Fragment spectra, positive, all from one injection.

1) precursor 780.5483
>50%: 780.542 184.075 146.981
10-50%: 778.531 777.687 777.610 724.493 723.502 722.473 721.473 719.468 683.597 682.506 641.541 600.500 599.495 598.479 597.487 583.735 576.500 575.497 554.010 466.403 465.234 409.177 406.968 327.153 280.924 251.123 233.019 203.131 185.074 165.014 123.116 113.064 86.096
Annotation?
Probably PC 34:2, C42H80NO8P, as [M+Na]+. (p = 0.89). tR 11.5 min.
Annotated peaks: m/z 780.542 C42H80NNaO8P+ (precursor) | m/z 722.473 C38H70NNaO8P+ (loss of C4H10) | m/z 721.473 C39H71NaO8P+ (loss of C3H9N) | m/z 600.500 C38H66NO4+ | m/z 465.234 C23H39NaO6P+ | m/z 251.123 C12H20NaO4+ | m/z 165.014 C6H6NaO4+ | m/z 146.981 C2H5NaO4P+ | m/z 123.116 C9H15+ | m/z 86.096 C5H12N+

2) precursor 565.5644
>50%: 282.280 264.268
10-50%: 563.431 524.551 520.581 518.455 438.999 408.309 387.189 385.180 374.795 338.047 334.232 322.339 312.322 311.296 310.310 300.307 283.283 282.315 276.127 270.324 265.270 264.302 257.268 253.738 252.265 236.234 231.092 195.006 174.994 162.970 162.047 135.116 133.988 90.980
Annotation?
Tentative composition C36H73N2O2+. This scan alone may not settle the call. Some main peaks are unassigned, so the spectrum may be mixed. tR 11.3 min.

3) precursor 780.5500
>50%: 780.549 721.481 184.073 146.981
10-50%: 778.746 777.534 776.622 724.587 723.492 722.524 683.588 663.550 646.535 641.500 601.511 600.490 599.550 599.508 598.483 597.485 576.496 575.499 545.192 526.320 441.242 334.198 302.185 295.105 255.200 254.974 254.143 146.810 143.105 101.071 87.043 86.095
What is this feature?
Tentative composition C42H80NNaO8P+. Likely class: Glycerophospholipids. (p = 0.75). tR 11.0 min.
Annotated peaks: m/z 780.549 C42H80NNaO8P+ (precursor) | m/z 723.492 C39H73NaO8P+ (loss of C3H7N) | m/z 721.481 C39H71NaO8P+ (loss of C3H9N) | m/z 599.550 C37H76O3P+ | m/z 599.508 C34H73NaO4P+ | m/z 526.320 C26H50NNaO6P+ | m/z 295.105 C13H21NaO4P+ | m/z 146.981 C2H5NaO4P+ | m/z 143.105 C8H15O2+ | m/z 87.043 C4H7O2+ | m/z 86.095 C5H12N+

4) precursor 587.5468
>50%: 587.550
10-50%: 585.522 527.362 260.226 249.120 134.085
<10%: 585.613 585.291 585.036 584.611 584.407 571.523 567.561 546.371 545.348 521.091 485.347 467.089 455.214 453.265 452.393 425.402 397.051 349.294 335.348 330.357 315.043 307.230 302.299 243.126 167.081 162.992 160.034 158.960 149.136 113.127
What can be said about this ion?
Ion formula C36H72N2NaO2+; adduct and structure open. This ion alone may not settle the call. tR 11.0 min.

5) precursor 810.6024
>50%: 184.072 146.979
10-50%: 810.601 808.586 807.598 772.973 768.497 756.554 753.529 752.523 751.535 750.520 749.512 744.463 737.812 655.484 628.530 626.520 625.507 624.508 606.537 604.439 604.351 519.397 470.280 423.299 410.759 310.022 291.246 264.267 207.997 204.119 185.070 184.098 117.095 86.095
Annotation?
C46H85NO8P+; most likely C46H84NO8P as [M+H]+. No structure assigned. tR 11.5 min.

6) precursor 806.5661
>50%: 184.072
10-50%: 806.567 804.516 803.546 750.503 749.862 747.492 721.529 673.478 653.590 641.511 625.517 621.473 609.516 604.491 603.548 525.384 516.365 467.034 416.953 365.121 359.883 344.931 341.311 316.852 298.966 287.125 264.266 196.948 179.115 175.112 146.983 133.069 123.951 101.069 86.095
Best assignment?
Tentative composition C46H81NO8P+. Likely class: Glycerophospholipids. (p = 0.75). tR 11.7 min.
Annotated peaks: m/z 806.567 C46H81NO8P+ (precursor) | m/z 750.503 C42H73NO8P+ (loss of C4H8) | m/z 747.492 C43H72O8P+ (loss of C3H9N) | m/z 604.491 C37H66NO5+ | m/z 264.266 C18H34N+ | m/z 196.948 C3H2O8P+ | m/z 175.112 C12H15O+ | m/z 146.983 C4H4O4P+

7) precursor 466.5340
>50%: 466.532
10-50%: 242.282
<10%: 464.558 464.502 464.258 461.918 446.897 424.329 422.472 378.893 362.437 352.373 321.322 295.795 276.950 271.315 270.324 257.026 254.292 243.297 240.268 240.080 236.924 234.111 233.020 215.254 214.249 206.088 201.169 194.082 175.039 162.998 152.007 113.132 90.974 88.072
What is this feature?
Tentative composition C32H68N+. tR 11.7 min.

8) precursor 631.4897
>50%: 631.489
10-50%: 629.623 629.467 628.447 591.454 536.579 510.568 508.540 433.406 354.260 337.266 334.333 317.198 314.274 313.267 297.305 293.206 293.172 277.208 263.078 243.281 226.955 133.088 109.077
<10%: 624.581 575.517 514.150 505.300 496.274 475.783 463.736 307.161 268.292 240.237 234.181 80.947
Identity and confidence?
Tentative composition C39H67O6+. This scan alone may not settle the call. Some main peaks are unassigned, so the spectrum may be mixed. tR 11.5 min.

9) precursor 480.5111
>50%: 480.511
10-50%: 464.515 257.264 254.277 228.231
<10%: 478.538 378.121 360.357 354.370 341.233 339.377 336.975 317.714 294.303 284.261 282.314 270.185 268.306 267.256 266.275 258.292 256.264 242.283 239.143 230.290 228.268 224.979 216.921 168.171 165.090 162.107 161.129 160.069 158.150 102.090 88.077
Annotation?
Tentative composition C32H66NO+. This scan alone may not settle the call. tR 11.3 min.

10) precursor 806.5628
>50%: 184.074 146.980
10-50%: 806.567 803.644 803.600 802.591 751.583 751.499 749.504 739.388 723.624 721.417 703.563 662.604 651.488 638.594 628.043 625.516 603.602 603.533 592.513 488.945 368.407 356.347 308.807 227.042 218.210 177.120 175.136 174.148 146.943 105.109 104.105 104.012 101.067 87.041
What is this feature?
Tentative composition C46H81NO8P+. This scan alone may not settle the call. tR 11.2 min.

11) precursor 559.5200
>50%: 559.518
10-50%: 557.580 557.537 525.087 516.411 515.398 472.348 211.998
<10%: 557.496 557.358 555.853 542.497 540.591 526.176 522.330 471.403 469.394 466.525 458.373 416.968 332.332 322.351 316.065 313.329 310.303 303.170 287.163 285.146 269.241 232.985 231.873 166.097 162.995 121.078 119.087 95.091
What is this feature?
Tentative composition C34H68N2NaO2+. This ion alone may not settle the call. tR 11.4 min.

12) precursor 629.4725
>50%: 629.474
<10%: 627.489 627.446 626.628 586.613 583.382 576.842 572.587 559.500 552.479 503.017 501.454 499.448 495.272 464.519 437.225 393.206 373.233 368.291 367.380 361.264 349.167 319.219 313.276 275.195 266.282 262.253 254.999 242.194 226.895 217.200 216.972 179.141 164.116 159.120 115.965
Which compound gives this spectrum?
Tentative composition C37H66NaO6+. This ion alone may not settle the call. tR 11.2 min.

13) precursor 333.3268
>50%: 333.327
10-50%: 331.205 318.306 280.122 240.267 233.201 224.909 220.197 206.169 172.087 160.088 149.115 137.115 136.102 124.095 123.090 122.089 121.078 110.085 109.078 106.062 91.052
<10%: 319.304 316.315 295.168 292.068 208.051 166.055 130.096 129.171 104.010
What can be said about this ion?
Tentative composition C22H41N2+. Some main peaks are unassigned, so the spectrum may be mixed. tR 11.0 min.

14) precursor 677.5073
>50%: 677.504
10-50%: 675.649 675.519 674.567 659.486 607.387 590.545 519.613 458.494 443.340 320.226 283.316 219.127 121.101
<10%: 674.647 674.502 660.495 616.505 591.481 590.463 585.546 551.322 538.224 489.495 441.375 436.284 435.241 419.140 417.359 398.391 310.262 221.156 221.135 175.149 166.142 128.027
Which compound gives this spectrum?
Tentative composition C37H70N2NaO7+. This ion alone may not settle the call. tR 11.4 min.

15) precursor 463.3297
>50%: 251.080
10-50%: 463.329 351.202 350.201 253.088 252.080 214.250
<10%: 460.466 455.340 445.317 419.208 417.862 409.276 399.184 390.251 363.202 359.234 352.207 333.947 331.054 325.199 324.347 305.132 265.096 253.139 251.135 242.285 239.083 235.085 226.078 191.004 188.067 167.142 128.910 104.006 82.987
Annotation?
Tentatively 1,4-bis(octylamino)anthracene-9,10-dione, CCCCCCCCNc1ccc(NCCCCCCCC)c2c1C(=O)c1ccccc1C2=O or a related isomer (C30H42N2O2, [M+H]+). Likely class: Anthracenes. This scan alone may not settle the call. (p = 0.52). tR 11.2 min.
Candidates for C30H42N2O2 [M+H]+, with the chance of each: 1,4-bis(octylamino)anthracene-9,10-dione, CCCCCCCCNc1ccc(NCCCCCCCC)c2c1C(=O)c1ccccc1C2=O: 0.23 | 1,4-bis(2-ethylhexylamino)anthracene-9,10-dione, CCCCC(CC)CNc1ccc(NCC(CC)CCCC)c2c1C(=O)c1ccccc1C2=O: 0.23 | not listed: 0.54
Annotated peaks: m/z 463.329 C30H43N2O2+ (precursor) | m/z 445.317 C30H41N2O+ (loss of H2O) | m/z 359.234 C26H31O+ | m/z 265.096 C16H13N2O2+ | m/z 251.080 C15H11N2O2+ | m/z 242.285 C16H36N+ | m/z 239.083 C19H11+ | m/z 235.085 C15H11N2O+ | m/z 167.142 C11H19O+

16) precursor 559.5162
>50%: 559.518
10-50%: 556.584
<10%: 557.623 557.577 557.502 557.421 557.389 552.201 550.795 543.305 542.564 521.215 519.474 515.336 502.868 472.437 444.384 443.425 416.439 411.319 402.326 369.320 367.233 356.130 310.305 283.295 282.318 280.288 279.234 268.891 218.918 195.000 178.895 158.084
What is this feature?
Tentative composition C34H68N2NaO2+. This ion alone may not settle the call. tR 11.1 min.

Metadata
Source given for the study: Homo sapiens
Acquired on: maXis
Preparation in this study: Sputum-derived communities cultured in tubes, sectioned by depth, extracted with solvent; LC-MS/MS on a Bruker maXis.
Material: sputum culture section
Treatment: tobramycin
Title: 3D WinCF Tubes
